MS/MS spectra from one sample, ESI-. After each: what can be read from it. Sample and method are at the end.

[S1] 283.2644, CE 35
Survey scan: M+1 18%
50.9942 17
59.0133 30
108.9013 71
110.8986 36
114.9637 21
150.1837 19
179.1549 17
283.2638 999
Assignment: Tentative composition C18H35O2-. Retention time: 1340 s.

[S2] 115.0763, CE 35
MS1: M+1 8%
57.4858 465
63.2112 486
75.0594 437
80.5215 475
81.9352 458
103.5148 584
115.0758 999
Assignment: Tentative composition C6H11O2-. This scan alone may not settle the call. Much of the strong signal is not assigned to this ion. Retention time: 1341 s.

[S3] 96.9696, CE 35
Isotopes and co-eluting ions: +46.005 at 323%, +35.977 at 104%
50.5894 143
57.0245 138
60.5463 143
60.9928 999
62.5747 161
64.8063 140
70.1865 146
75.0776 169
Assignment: Tentative composition CH2ClO3-. This scan alone may not settle the call. Much of the strong signal is not assigned to this ion. Retention time: 1341 s.

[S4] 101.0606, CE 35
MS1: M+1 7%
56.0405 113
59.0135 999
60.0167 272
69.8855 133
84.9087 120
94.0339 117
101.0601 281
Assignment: Likely formula C5H10O2 ([M-H]-, ion C5H9O2-). This scan alone may not settle the call. Retention time: 1341 s.
Annotated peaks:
- 59.0135 C2H3O2-
- 101.0601 C5H9O2- precursor

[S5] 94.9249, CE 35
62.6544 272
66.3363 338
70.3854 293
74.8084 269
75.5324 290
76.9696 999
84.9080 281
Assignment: Reads as inorganic or metal-containing ion. This scan alone may not settle the call. Retention time: 1342 s.

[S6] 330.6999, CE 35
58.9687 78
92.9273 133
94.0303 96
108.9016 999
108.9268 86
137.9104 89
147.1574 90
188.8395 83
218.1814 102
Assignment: Reads as inorganic or metal-containing ion. Retention time: 1343 s.

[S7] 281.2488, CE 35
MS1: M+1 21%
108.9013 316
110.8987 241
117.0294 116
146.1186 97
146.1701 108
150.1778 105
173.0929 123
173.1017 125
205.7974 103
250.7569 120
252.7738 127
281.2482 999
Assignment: Tentative composition C18H33O2-. Much of the strong signal is not assigned to this ion. Retention time: 1345 s.

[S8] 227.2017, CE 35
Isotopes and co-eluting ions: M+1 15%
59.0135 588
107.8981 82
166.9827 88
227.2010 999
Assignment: Likely formula C14H28O2 ([M-H]-, ion C14H27O2-). Retention time: 1346 s.
Annotated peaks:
- 59.0135 C2H3O2-
- 227.2010 C14H27O2- precursor
Chance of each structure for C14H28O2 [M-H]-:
- Dodecyl acetate, CCCCCCCCCCCCOC(C)=O (0.25)
- dodecan-6-yl acetate, CCCCCCC(CCCCC)OC(C)=O (0.04)
- 10-methylundecyl acetate, CC(=O)OCCCCCCCCCC(C)C (0.03)
- other (0.68)

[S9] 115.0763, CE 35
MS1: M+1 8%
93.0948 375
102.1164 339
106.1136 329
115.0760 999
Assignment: Tentative composition C6H11O2-. This scan alone may not settle the call. Much of the strong signal is not assigned to this ion. Retention time: 1346 s.

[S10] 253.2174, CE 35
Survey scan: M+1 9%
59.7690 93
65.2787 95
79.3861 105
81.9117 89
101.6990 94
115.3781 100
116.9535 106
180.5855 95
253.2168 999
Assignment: Tentative composition C16H29O2-. This scan alone may not settle the call. Retention time: 1346 s.

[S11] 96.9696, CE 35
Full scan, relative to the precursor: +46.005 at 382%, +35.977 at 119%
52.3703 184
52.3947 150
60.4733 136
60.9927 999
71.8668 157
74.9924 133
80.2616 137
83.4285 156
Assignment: Tentative composition CH2ClO3-. This scan alone may not settle the call. Much of the strong signal is not assigned to this ion. Retention time: 1346 s.

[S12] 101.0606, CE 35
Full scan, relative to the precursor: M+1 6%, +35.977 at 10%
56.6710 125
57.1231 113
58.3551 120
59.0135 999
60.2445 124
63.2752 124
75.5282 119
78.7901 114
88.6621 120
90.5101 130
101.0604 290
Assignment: The ion is C5H9O2-. This scan alone may not settle the call. Retention time: 1346 s.

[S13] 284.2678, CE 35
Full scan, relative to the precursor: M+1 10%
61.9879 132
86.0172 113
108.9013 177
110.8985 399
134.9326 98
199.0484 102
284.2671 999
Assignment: The ion is C18H35O2-. The selected precursor is its M+1 isotope peak. Retention time: 1346 s.

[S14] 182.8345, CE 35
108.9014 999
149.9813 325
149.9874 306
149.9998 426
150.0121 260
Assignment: Reads as inorganic or metal-containing ion. Retention time: 1347 s.

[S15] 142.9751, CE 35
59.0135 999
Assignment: Tentative composition C2H4ClO5-. Another ion of the same compound would help confirm this. The spectrum may be mixed. Retention time: 1347 s.

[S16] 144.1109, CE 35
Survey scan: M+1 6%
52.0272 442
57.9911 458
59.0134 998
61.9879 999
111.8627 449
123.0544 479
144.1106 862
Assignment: The ion is C8H15O2-. The selected precursor is its M+1 isotope peak. Retention time: 1348 s.

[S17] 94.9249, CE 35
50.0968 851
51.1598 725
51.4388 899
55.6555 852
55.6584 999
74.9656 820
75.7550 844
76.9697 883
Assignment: Reads as inorganic or metal-containing ion. This scan alone may not settle the call. Retention time: 1348 s.

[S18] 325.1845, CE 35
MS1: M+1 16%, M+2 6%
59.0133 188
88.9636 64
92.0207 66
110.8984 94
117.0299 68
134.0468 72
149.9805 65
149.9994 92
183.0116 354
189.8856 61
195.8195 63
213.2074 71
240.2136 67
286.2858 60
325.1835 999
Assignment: Tentative composition C18H29O3S-. This scan alone may not settle the call. Retention time: 1348 s.

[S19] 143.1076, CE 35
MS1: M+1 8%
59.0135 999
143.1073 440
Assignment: Likely formula C8H16O2 ([M-H]-, ion C8H15O2-). Retention time: 1349 s.
Annotated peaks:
- 59.0135 C2H3O2-
- 143.1073 C8H15O2- precursor
Chance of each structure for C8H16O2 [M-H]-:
- octanoate, CCCCCCCC(=O)O (0.27)
- Hexyl acetate, CCCCCCOC(C)=O (0.06)
- other (0.67)

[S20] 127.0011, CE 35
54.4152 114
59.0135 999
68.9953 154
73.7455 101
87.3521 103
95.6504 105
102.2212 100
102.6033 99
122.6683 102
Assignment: Tentative composition C3H2F3O2-. This scan alone may not settle the call. Much of the strong signal is not assigned to this ion. Retention time: 1349 s.

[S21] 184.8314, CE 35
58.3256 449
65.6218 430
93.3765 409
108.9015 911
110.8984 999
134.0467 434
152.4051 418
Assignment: Reads as inorganic or metal-containing ion. This scan alone may not settle the call. Retention time: 1350 s.

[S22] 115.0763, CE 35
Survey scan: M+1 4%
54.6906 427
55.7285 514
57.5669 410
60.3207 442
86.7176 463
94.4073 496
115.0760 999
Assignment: Tentative composition C6H11O2-. This scan alone may not settle the call. Much of the strong signal is not assigned to this ion. Retention time: 1351 s.

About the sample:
Sample origin: Vibrio cholerae
Instrument: Thermo Fusion Orbitrap
Study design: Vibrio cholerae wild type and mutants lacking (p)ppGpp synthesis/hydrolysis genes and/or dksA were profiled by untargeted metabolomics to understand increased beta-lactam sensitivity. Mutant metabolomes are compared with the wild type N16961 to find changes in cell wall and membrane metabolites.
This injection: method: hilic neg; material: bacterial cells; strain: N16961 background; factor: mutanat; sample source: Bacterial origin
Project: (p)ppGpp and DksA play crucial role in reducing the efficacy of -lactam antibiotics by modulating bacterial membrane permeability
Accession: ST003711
